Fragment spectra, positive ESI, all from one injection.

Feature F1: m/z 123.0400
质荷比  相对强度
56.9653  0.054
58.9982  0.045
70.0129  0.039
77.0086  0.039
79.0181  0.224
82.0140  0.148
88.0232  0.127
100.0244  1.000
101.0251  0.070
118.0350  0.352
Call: Reads as magnesium adduct ion (MgC4H7N2O+). Retention 0.3 min.

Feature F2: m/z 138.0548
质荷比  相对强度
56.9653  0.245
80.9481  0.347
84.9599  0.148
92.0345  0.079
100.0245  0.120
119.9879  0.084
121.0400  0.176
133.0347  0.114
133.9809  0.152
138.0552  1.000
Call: Best ion formula, uncertain: C7H8NO2+. Retention 0.3 min.

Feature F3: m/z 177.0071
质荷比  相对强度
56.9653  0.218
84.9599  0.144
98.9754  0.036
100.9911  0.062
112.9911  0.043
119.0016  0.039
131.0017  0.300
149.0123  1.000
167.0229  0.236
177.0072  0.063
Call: Reads as calcium adduct ion (CaC4H9O5+). Retention 0.3 min.

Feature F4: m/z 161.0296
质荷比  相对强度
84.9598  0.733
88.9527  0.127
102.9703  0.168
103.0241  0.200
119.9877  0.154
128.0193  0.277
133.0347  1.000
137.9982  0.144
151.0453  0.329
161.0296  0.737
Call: Reads as magnesium adduct ion (MgC4H9O5+). A better scan would help confirm this. Retention 0.3 min.

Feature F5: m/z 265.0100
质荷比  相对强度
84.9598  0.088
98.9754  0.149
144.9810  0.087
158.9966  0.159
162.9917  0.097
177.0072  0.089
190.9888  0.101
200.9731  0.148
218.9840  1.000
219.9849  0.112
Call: Likely inorganic or metal-containing ion. Retention 0.3 min.

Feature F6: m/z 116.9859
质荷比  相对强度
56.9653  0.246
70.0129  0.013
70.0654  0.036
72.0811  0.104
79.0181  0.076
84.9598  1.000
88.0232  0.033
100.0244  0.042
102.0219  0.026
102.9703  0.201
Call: Likely inorganic or metal-containing ion. Retention 0.3 min.

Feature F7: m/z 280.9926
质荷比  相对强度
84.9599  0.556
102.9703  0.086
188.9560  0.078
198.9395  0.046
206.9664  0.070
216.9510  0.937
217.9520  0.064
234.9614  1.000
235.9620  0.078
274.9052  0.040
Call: Likely inorganic or metal-containing ion. Retention 0.3 min.

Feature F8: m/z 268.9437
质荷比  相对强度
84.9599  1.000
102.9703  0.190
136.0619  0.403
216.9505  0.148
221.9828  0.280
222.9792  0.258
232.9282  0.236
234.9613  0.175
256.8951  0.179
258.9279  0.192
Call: Likely inorganic or metal-containing ion. Retention 0.3 min.

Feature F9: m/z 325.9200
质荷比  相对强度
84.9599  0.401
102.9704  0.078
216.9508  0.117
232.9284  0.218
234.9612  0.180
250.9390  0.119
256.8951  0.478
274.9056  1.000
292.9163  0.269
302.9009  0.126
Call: Likely inorganic or metal-containing ion. Retention 0.3 min.

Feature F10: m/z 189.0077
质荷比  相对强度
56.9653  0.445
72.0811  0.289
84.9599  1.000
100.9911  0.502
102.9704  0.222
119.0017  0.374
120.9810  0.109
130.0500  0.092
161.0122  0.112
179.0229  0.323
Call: Reads as calcium adduct ion (CaC5H9O5+). Retention 0.3 min.

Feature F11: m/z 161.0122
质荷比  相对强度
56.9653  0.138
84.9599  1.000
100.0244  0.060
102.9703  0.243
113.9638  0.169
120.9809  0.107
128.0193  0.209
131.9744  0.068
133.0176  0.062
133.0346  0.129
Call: Likely inorganic or metal-containing ion. Retention 0.3 min.

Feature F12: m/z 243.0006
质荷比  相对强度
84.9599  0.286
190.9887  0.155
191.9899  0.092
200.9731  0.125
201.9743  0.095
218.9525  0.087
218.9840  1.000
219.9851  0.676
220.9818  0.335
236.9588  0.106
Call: Likely inorganic or metal-containing ion. Retention 0.4 min.

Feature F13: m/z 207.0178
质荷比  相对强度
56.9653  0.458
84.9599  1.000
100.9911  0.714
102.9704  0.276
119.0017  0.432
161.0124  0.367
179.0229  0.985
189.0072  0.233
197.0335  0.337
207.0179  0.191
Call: Reads as calcium adduct ion (CaC5H11O6+). Retention 0.4 min.

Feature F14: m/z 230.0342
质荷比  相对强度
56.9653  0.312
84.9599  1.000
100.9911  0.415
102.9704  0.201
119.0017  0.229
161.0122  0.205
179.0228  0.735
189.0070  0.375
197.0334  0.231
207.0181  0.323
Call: Reads as calcium adduct ion (CaC7H12NO5+). Retention 0.4 min.

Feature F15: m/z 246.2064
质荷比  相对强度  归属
62.0605  0.117  C2H8NO+
72.0811  0.107  C4H10N+
73.0287  0.127  C3H5O2+
84.9598  0.247
86.0966  0.179  C5H12N+
102.0915  0.525  C5H12NO+
146.1177  0.112  C7H16NO2+
204.9338  0.105
240.9100  0.111
246.2064  1.000  C13H28NO3+ precursor
Call: Best ion formula, uncertain: C13H28NO3+. Retention 0.4 min.

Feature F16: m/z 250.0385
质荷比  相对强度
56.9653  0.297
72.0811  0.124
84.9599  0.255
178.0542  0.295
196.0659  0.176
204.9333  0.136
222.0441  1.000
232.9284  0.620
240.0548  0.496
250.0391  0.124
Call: Losses from the precursor: CO to 222.0441. Small ions: 72.0811 C4H10N+. Retention 0.5 min.

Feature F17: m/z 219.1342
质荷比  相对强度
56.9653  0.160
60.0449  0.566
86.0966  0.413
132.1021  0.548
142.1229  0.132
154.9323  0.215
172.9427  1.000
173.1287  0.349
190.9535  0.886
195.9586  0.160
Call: Ion formula C9H19N2O4+; adduct and structure open. Much of the strong signal is not assigned to this ion. Retention 0.5 min.

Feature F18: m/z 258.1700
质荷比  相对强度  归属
56.9654  0.040
58.0657  0.712  C3H8N+
81.0703  0.046  C6H9+
84.9599  0.090
123.1169  0.233  C9H15+
189.0076  0.066
207.0185  0.065
216.9521  0.078
234.9617  0.176
258.1700  1.000  C13H24NO4+ precursor
Call: Ion C13H24NO4+, likely [M+H]+ of C13H23NO4; structure open. A better scan would help confirm this. Retention 0.6 min.
Possible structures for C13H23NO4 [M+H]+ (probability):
  30% 4-oxo-4-(2,2,6,6-tetramethylpiperidin-4-yl)oxybutanoic acid, CC1(C)CC(OC(=O)CCC(=O)O)CC(C)(C)N1
  15% COC(=O)CC(=O)OC1CC(C)(C)NC(C)(C)C1
  55% other

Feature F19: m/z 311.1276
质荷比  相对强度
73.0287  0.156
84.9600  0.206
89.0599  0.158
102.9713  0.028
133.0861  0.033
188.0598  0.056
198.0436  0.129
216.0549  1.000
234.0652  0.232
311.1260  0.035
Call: Small ions: 89.0599 C4H9O2+, 73.0287 C3H5O2+. Commonly read as 89.0599 (polyethylene glycol unit), though other structures fit. Retention 1.0 min.

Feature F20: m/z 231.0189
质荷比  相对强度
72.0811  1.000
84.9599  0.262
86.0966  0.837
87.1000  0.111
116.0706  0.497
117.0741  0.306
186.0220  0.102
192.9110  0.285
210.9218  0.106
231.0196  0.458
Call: Losses from the precursor: C6H10O4 to 84.9599. Retention 1.0 min.

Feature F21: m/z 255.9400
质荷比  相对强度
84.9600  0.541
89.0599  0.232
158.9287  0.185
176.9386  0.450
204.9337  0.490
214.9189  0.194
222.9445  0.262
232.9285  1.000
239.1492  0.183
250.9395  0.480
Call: Likely inorganic or metal-containing ion. Retention 1.2 min.

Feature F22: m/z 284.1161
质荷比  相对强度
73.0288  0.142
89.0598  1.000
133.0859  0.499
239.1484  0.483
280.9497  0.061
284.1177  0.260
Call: Small ions: 89.0598 C4H9O2+, 73.0288 C3H5O2+. Commonly read as 89.0598 (polyethylene glycol unit), though other structures fit. Retention 1.5 min.

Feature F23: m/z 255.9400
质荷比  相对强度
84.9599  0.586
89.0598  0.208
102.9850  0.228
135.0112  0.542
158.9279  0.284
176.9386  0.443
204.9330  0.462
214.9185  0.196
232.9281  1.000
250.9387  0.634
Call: Likely inorganic or metal-containing ion. Retention 1.6 min.

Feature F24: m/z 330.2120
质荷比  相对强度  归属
80.9485  0.040
87.0443  1.000  C4H7O2+
89.0599  0.036
101.1187  0.034
116.0711  0.040  C5H10NO2+
120.0810  0.222  C8H10N+
121.0840  0.040
131.0706  0.040
175.0967  0.341  C8H15O4+
263.1526  0.034
Call: Best ion formula, uncertain: C13H32NO8+. This ion alone may not settle the call. Retention 1.6 min.

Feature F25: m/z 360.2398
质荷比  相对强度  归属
72.0812  0.076  C4H10N+
73.0288  0.083  C3H5O2+
81.0702  0.091  C6H9+
84.0811  0.080  C5H10N+
86.0967  0.076  C5H12N+
87.0443  0.245  C4H7O2+
116.1071  1.000  C6H14NO+
123.1169  0.284  C9H15+
216.1236  0.322  C10H18NO4+
360.2389  0.648  C18H34NO6+ precursor
Call: Ion C18H34NO6+, likely [M+H]+ of C18H33NO6; structure open. A better scan would help confirm this. Retention 1.6 min.

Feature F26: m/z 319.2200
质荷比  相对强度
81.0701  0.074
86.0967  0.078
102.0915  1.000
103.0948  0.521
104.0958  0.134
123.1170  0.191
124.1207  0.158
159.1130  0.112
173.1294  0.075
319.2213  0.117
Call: Small ions: 123.1170 C9H15+, 102.0915 C5H12NO+, 86.0967 C5H12N+, 81.0701 C6H9+. Retention 1.7 min.

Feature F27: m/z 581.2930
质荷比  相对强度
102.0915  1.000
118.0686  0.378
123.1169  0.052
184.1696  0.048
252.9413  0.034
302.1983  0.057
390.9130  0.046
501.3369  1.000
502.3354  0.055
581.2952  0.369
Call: Candidate ion formulas, none certain: C26H49N2O8S2+ (81% of fragment height). Losses from the precursor: SO3 to 501.3369. Small ions: 123.1169 C9H15+, 102.0915 C5H12NO+. Retention 1.8 min.

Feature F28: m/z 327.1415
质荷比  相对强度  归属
59.0497  0.136  C3H7O+
73.0288  0.059  C3H5O2+
87.0446  0.047  C4H7O2+
89.0597  0.720  C4H9O2+
117.0546  0.652  C5H9O3+
133.0860  0.265  C6H13O3+
177.1127  0.055  C8H17O4+
290.2927  0.031
295.1118  0.057
327.1417  1.000  C14H24NaO7+ precursor
Call: Best ion formula, uncertain: C14H24NaO7+. This ion alone may not settle the call. Retention 1.8 min.

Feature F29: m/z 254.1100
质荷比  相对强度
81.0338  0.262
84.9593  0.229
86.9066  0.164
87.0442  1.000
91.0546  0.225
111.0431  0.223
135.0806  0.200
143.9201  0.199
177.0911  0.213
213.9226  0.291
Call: Small ions: 87.0442 C4H7O2+, 81.0338 C5H5O+. Retention 1.8 min.

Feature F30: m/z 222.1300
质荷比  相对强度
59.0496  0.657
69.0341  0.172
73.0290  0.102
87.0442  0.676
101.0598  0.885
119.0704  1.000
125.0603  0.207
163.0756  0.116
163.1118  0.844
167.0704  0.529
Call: Not annotated. Retention 2.1 min.

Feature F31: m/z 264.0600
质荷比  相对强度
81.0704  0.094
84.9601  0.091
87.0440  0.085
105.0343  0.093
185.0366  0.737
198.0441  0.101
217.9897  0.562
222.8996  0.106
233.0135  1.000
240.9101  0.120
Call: Small ions: 87.0440 C4H7O2+. Retention 2.1 min.

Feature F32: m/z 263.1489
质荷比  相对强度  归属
57.0341  0.223  C3H5O+
83.0857  0.321  C6H11+
97.1013  0.630  C7H13+
105.0340  0.236  C7H5O+
107.0859  0.336  C8H11+
113.0599  0.335  C6H9O2+
125.0962  1.000  C8H13O+
189.1121  0.764  C9H17O4+ (C3H6O2 lost)
227.1275  0.838  C12H19O4+ (2 H2O lost)
245.1369  0.434
Call: Likely the lipid MG 9:1;O2 (C12H22O6, [M+H]+). Retention 2.3 min.

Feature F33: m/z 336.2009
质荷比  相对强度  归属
60.0846  0.134
81.0701  0.150  C6H9+
83.0854  0.233  C6H11+
97.0650  0.230  C6H9O+
101.0598  0.293  C5H9O2+
109.0649  0.229  C7H9O+
109.1013  1.000  C8H13+
147.0809  0.203  C10H11O+
228.0104  0.165
Call: Best ion formula, uncertain: C15H30NO7+. A better scan would help confirm this. Retention 2.6 min.

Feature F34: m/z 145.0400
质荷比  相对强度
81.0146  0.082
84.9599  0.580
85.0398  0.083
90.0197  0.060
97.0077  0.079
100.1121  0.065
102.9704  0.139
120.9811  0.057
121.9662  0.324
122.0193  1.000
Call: Unknown. Retention 2.7 min.

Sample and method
Source given for the study: environmental samples
Acquired on: Q Exactive
Preparation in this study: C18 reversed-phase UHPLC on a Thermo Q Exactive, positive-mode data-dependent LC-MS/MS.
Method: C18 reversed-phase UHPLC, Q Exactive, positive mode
Data set: EMP 500 Metabolomics
Keywords: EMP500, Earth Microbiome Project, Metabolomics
